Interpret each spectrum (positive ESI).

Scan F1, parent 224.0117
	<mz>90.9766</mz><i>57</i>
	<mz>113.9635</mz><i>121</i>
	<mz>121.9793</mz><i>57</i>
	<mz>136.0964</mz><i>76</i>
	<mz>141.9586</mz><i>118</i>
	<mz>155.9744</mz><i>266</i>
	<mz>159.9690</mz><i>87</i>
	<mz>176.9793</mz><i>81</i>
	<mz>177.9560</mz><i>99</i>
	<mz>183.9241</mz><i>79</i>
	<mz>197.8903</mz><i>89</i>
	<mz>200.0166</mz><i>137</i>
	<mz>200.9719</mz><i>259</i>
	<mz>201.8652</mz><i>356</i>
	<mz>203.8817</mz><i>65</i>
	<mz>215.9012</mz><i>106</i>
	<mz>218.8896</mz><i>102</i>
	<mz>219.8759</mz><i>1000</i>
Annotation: Reads as inorganic or metal-containing ion. Estimated probability 0.80. Retention 731 s.

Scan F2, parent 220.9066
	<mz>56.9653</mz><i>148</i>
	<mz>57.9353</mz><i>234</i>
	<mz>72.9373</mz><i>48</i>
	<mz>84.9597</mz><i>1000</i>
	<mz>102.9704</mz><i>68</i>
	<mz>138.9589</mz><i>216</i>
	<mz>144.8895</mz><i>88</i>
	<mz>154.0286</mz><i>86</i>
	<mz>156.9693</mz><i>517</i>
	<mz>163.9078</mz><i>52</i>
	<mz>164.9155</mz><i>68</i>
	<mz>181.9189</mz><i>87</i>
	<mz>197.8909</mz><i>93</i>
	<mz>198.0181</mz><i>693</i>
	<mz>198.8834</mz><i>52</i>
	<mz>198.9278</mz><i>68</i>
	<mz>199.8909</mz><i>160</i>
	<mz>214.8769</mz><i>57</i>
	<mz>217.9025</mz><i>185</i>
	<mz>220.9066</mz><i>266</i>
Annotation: Reads as inorganic or metal-containing ion. Estimated probability 0.80. Retention 731 s.

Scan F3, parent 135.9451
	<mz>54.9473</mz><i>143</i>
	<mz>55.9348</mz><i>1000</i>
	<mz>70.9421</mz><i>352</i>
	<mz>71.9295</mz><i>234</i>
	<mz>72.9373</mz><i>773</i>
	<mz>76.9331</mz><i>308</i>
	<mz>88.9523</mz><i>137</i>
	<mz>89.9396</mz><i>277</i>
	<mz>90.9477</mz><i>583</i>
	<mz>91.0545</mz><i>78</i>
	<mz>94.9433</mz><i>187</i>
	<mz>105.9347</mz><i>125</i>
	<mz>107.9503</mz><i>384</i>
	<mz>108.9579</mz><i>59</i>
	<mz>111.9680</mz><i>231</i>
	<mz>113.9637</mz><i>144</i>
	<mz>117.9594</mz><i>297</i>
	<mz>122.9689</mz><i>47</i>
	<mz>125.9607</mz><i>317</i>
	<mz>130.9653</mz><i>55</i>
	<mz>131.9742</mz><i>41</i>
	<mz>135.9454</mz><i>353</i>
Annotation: Reads as inorganic or metal-containing ion. Estimated probability 0.80. Retention 731 s.

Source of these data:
Source: Mus musculus
Instrument: Q Exactive
Preparation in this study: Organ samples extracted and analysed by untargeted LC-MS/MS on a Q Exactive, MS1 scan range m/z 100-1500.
Run details: sex: female
Title: ABX 3D Mouse Plates 22-28
